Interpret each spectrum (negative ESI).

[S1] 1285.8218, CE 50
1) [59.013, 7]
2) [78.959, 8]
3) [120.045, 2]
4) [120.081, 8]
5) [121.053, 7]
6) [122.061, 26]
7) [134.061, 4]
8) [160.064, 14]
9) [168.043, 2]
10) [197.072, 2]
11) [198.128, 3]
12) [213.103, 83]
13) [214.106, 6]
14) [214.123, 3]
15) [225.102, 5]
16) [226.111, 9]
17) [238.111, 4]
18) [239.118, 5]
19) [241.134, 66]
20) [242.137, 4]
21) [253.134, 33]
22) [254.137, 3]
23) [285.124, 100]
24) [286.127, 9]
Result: By mass alone: 122.061 C7H8NO-, 120.081 C8H10N-, 59.013 C2H3O2-. No confident formula. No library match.

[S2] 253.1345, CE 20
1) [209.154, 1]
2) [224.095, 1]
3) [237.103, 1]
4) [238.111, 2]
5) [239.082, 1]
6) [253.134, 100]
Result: C16H17N2O-; most likely C16H18N2O as [M-H]-. No structure assigned. Estimated probability 0.90.
Peak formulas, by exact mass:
- 224.095 C14H12N2O-•
- 237.103 C15H13N2O- (CH4 lost)
- 238.111 C15H14N2O-•
- 253.134 C16H17N2O- precursor

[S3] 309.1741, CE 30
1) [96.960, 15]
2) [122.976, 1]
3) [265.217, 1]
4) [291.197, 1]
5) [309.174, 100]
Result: C14H29O5S-; most likely C14H30O5S as [M-H]-. No structure assigned. Estimated probability 0.76.
Peak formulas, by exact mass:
- 96.960 HO4S-
- 122.976 C2H3O4S-
- 309.174 C14H29O5S- precursor

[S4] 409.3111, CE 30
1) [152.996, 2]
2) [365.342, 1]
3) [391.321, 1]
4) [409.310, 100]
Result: The ion is C28H41O2-. This scan alone may not settle the call.

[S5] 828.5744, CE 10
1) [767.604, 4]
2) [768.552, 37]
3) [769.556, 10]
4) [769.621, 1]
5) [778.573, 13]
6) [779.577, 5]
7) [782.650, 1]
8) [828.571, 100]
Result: C45H83NO10P-; most likely C44H82NO8P as [M+HCOO]-. No structure assigned. Class: Glycerophospholipids. Estimated probability 0.89.
Peak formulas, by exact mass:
- 768.552 C43H79NO8P- (C2H4O2 lost)
- 828.571 C45H83NO10P- precursor

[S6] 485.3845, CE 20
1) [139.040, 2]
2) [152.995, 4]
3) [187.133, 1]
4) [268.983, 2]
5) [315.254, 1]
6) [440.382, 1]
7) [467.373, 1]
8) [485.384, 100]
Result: Tentative composition C28H53O6-.

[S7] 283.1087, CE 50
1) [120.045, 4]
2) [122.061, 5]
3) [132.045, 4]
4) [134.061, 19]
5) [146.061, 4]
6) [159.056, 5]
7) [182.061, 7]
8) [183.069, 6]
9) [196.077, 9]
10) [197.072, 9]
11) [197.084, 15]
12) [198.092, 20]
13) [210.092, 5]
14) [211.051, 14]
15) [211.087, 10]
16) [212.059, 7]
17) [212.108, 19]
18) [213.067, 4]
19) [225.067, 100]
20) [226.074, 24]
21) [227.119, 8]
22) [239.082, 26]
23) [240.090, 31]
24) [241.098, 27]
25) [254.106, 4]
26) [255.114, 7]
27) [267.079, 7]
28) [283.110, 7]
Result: C16H15N2O3-; most likely C16H16N2O3 as [M-H]-. No structure assigned. Estimated probability 0.79.
Peak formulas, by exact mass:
- 120.045 C7H6NO-
- 122.061 C7H8NO-
- 134.061 C8H8NO-
- 146.061 C9H8NO-
- 159.056 C9H7N2O-
- 182.061 C12H8NO-
- 196.077 C13H10NO- (C3H5NO2 lost)
- 197.072 C12H9N2O- (C4H6O2 lost)
- 197.084 C13H11NO-•
- 198.092 C13H12NO- (C3H3NO2 lost)
- 210.092 C14H12NO- (C2H3NO2 lost)
- 211.051 C12H7N2O2- (C4H8O lost)
- 211.087 C13H11N2O- (C3H4O2 lost)
- 212.108 C14H14NO- (C2HNO2 lost)
- 213.067 C12H9N2O2- (C4H6O lost)
- 225.067 C13H9N2O2- (C3H6O lost)
- 226.074 C13H10N2O2-•
- 227.119 C14H15N2O- (C2O2 lost)
- 239.082 C14H11N2O2- (C2H4O lost)
- 240.090 C14H12N2O2-•
- 241.098 C14H13N2O2- (C2H2O lost)
- 255.114 C15H15N2O2- (CO lost)
- 283.110 C16H15N2O3- precursor

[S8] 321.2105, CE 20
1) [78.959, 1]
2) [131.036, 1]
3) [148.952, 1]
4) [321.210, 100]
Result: The ion is C16H33O4S-. This scan alone may not settle the call.

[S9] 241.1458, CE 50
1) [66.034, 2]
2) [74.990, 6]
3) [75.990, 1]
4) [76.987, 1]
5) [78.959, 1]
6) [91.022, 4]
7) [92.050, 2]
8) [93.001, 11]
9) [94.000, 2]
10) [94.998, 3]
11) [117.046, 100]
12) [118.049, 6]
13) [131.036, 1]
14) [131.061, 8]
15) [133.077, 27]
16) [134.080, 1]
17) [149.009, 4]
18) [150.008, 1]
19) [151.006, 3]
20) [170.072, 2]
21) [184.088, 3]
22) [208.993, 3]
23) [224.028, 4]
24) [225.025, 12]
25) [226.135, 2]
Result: Tentative formulas, best first: C14H17N4- 0.76. Top candidate: [M-H]- of C14H18N4. Under C14H17N4-: peaks explained: 133.077 C8H9N2-, 131.061 C8H7N2-, 117.046 C7H5N2-. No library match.

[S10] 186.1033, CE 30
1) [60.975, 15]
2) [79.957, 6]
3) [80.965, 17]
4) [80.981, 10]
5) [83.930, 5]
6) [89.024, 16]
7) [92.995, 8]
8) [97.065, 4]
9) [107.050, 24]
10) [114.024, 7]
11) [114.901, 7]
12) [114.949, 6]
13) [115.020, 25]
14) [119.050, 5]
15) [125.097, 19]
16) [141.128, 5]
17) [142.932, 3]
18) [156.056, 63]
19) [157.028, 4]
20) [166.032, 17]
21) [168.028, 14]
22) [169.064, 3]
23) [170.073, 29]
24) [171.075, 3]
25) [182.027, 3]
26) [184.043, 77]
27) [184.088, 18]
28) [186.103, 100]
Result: By mass alone: 156.056 C9H6N3-, 125.097 C8H13O-, 107.050 C7H7O-. No confident formula. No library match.

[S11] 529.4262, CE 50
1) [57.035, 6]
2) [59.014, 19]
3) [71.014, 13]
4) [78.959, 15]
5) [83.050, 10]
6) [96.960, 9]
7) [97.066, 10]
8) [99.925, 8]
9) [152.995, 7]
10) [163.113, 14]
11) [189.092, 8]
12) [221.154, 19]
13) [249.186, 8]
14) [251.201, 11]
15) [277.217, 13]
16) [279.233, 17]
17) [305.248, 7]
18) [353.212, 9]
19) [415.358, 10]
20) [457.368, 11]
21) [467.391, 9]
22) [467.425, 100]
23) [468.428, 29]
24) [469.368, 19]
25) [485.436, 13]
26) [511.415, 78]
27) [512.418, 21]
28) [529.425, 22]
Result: C34H57O4-; most likely C34H58O4 as [M-H]-. No structure assigned. Estimated probability 0.99.
Peak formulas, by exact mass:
- 57.035 C3H5O-
- 59.014 C2H3O2-
- 71.014 C3H3O2-
- 83.050 C5H7O-
- 97.066 C6H9O-
- 163.113 C11H15O-
- 189.092 C12H13O2-
- 221.154 C14H21O2-
- 249.186 C16H25O2-
- 251.201 C16H27O2-
- 277.217 C18H29O2-
- 279.233 C18H31O2-
- 305.248 C20H33O2-
- 415.358 C28H47O2-
- 457.368 C30H49O3- (C4H8O lost)
- 467.391 C32H51O2- (C2H6O2 lost)
- 467.425 C33H55O- (CH2O3 lost)
- 469.368 C31H49O3- (C3H8O lost)
- 485.436 C33H57O2- (CO2 lost)
- 511.415 C34H55O3- (H2O lost)
- 529.425 C34H57O4- precursor

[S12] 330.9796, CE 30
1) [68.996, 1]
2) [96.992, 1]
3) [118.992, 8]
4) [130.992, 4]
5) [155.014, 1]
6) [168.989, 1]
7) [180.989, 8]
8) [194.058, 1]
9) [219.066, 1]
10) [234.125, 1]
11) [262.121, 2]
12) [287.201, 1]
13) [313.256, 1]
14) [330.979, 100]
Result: Tentative formulas, best first: C11H8ClN2O6S- 0.13. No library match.

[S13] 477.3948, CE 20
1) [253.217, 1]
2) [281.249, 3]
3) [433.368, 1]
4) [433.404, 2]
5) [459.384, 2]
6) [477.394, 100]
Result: Tentatively the lipid FA 30:3;O2 (C30H54O4, [M-H]-). Estimated probability 0.50.
Peak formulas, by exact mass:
- 253.217 C16H29O2-
- 281.249 C18H33O2-
- 433.368 C28H49O3- (C2H4O lost)
- 433.404 C29H53O2- (CO2 lost)
- 459.384 C30H51O3- (H2O lost)
- 477.394 C30H53O4- precursor

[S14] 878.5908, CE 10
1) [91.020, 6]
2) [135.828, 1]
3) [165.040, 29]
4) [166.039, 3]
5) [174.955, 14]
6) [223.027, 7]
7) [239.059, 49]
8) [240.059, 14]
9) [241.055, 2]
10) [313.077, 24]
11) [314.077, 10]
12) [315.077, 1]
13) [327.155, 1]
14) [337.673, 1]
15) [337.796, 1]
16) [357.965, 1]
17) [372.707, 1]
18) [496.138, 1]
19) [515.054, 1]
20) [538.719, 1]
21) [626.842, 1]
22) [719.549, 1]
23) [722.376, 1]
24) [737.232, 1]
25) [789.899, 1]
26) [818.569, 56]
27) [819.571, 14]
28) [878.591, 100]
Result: Tentative composition C49H85NO10P-. Class: Glycerophospholipids. Estimated probability 0.81.
Peak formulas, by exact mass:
- 165.040 C5H9O6-
- 239.059 C14H9NO3-•
- 818.569 C47H81NO8P- (C2H4O2 lost)
- 878.591 C49H85NO10P- precursor

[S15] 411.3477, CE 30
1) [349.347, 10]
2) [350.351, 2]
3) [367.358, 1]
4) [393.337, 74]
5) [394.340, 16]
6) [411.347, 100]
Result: C25H47O4-; most likely C25H48O4 as [M-H]-. No structure assigned. Class: Fatty Acyls. Estimated probability 0.99.
Peak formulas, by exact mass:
- 349.347 C24H45O- (CH2O3 lost)
- 393.337 C25H45O3- (H2O lost)
- 411.347 C25H47O4- precursor
Chance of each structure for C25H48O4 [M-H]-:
- 0.10 Pentacosanedioic acid, O=C(O)CCCCCCCCCCCCCCCCCCCCCCCC(=O)O
- 0.90 something else

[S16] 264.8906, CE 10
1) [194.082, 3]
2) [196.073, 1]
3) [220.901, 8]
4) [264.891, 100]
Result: C7H3BrClO4-; most likely C7H4BrClO4 as [M-H]-. No structure assigned. Estimated probability 0.75.
Peak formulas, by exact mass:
- 220.901 C6H3BrClO2- (CO2 lost)
- 264.891 C7H3BrClO4- precursor
Chance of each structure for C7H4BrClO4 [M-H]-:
- 0.10 3-bromo-5-chloro-2,6-dihydroxybenzoic acid*, O=C(O)c1c(O)c(Cl)cc(Br)c1O
- 0.07 O=C(O)c1cc(Br)c(O)c(O)c1Cl (in silico)
- 0.83 something else

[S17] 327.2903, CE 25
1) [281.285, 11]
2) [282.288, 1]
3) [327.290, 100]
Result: The ion is C20H39O3-. Class: Fatty Acyls. Estimated probability 1.00.
Peak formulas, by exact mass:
- 281.285 C19H37O- (CH2O2 lost)
- 327.290 C20H39O3- precursor

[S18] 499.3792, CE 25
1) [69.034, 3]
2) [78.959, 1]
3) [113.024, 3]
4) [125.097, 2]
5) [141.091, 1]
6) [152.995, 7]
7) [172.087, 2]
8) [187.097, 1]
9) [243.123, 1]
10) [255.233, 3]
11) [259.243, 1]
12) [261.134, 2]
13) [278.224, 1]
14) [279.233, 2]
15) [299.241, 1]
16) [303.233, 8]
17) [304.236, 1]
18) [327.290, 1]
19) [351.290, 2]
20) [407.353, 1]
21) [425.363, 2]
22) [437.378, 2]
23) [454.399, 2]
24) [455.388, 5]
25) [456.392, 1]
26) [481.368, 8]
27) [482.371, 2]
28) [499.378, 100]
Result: C32H51O4-; most likely C32H52O4 as [M-H]-. No structure assigned. Estimated probability 0.89.
Peak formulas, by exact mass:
- 69.034 C4H5O-
- 113.024 C5H5O3-
- 125.097 C8H13O-
- 141.091 C8H13O2-
- 187.097 C9H15O4-
- 255.233 C16H31O2-
- 259.243 C19H31-
- 279.233 C18H31O2-
- 303.233 C20H31O2-
- 327.290 C20H39O3-
- 351.290 C22H39O3-
- 407.353 C26H47O3- (C6H4O lost)
- 437.378 C31H49O- (CH2O3 lost)
- 455.388 C31H51O2- (CO2 lost)
- 481.368 C32H49O3- (H2O lost)
- 499.378 C32H51O4- precursor
Chance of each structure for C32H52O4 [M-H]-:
- 0.17 CC(C)CCCC(C)C1CCC2C3CC=C4CC(OC(=O)CCCC(=O)O)CCC4(C)C3CCC12C
- 0.03 CCC=CCC=CCC=CCC=CCC=CCCCC(=O)OC(CCCCCCCCC)CC(=O)O
- 0.80 something else

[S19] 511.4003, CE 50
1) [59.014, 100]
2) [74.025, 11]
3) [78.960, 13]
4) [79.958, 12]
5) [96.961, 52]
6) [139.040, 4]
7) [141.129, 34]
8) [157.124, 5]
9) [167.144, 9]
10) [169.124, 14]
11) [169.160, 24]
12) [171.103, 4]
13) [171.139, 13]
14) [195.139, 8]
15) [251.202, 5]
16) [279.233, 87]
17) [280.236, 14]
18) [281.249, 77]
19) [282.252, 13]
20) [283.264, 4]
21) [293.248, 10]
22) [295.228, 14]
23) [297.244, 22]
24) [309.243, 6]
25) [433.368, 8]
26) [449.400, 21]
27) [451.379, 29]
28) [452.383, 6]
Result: Tentative composition C30H55O6-. Estimated probability 0.84.
Peak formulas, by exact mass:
- 59.014 C2H3O2-
- 139.040 C7H7O3-
- 141.129 C9H17O-
- 157.124 C9H17O2-
- 167.144 C11H19O-
- 169.124 C10H17O2-
- 169.160 C11H21O-
- 171.103 C9H15O3-
- 171.139 C10H19O2-
- 195.139 C12H19O2-
- 251.202 C16H27O2-
- 279.233 C18H31O2-
- 281.249 C18H33O2-
- 283.264 C18H35O2-
- 293.248 C19H33O2-
- 295.228 C18H31O3-
- 297.244 C18H33O3-
- 309.243 C19H33O3-
- 433.368 C28H49O3- (C2H6O3 lost)
- 449.400 C29H53O3- (CH2O3 lost)
- 451.379 C28H51O4- (C2H4O2 lost)

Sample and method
Study organism: Homo sapiens
Study: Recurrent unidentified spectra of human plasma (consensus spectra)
